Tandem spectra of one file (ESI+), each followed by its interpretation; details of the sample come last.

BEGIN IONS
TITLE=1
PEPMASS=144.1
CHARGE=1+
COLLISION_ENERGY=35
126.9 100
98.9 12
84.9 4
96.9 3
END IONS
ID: Tentative composition C10H10N+. This spectrum alone may not be enough to confirm it. Retention time: 6.8 min.

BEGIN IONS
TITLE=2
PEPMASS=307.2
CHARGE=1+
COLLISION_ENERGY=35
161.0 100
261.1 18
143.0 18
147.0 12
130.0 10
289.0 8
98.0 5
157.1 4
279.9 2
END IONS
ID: Tentative composition C16H23N2O4+. This spectrum alone may not be enough to confirm it. Retention time: 11.5 min.

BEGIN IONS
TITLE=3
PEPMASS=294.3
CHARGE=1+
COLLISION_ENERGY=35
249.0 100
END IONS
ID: Tentative composition C15H36NO4+. This spectrum alone may not be enough to confirm it. Retention time: 30.2 min.

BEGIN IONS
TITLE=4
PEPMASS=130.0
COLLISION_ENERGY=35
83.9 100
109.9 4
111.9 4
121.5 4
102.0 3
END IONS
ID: Tentative composition C5H8NO3+. This spectrum alone may not be enough to confirm it. Retention time: 39.4 min.

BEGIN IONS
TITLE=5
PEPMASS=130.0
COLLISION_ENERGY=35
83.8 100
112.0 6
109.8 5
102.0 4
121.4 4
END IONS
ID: Tentative composition C5H8NO3+. This spectrum alone may not be enough to confirm it. Retention time: 43.8 min.

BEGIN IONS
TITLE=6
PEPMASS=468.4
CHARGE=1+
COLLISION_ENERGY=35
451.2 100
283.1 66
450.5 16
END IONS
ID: Tentative composition C24H54NO7+. This spectrum alone may not be enough to confirm it. Retention time: 53.1 min.

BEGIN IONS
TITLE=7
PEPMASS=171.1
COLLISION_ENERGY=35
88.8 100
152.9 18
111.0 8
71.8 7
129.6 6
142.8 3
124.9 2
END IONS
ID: Tentative composition C9H19N2O+. This spectrum alone may not be enough to confirm it. Retention time: 66.4 min.

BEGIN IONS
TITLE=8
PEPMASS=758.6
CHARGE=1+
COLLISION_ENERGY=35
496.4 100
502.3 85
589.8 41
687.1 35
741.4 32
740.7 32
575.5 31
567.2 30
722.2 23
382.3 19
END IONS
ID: Tentative composition C42H81NO8P+. This spectrum alone may not be enough to confirm it. Retention time: 69.0 min.

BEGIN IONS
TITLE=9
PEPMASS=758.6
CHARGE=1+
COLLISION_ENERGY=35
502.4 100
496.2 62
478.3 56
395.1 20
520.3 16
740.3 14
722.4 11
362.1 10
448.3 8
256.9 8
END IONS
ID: Tentative composition C42H81NO8P+. This spectrum alone may not be enough to confirm it. Retention time: 70.4 min.

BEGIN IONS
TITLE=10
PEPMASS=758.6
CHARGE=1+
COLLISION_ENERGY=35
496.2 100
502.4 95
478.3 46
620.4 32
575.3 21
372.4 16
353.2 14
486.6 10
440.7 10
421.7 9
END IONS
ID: Tentative composition C42H81NO8P+. This spectrum alone may not be enough to confirm it. Retention time: 70.8 min.

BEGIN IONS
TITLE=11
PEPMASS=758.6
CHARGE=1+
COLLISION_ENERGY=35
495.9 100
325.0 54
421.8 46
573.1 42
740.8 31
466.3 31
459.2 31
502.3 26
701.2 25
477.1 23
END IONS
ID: Tentative composition C42H81NO8P+. This spectrum alone may not be enough to confirm it. Retention time: 72.4 min.

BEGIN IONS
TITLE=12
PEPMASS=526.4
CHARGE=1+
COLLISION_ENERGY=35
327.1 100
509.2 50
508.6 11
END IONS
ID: Tentative composition C27H60NO8+. This spectrum alone may not be enough to confirm it. Retention time: 73.6 min.

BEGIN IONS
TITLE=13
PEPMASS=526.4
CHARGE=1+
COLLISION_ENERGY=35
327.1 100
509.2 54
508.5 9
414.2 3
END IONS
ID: Tentative composition C27H60NO8+. This spectrum alone may not be enough to confirm it. Retention time: 77.1 min.

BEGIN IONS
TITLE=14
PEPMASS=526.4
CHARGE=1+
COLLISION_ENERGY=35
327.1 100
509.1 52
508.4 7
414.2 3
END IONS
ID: Tentative composition C27H60NO8+. This spectrum alone may not be enough to confirm it. Retention time: 78.4 min.

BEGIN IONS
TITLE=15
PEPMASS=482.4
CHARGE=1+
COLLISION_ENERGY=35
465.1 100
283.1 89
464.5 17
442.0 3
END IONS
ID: Tentative composition C25H56NO7+. This spectrum alone may not be enough to confirm it. Retention time: 94.6 min.

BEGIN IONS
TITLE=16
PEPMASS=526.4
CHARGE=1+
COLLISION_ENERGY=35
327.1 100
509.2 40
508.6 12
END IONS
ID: Tentative composition C27H60NO8+. This spectrum alone may not be enough to confirm it. Retention time: 95.1 min.

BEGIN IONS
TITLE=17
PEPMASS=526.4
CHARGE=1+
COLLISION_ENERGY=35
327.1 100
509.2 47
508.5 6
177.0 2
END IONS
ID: Tentative composition C27H60NO8+. This spectrum alone may not be enough to confirm it. Retention time: 95.6 min.

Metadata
Study organism: Solanum lycopersicum
MS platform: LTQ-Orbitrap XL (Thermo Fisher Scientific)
Sample: dev stage: stage 2 fruit; organism: Solanum lycopersicum; tissue: fruit
Study: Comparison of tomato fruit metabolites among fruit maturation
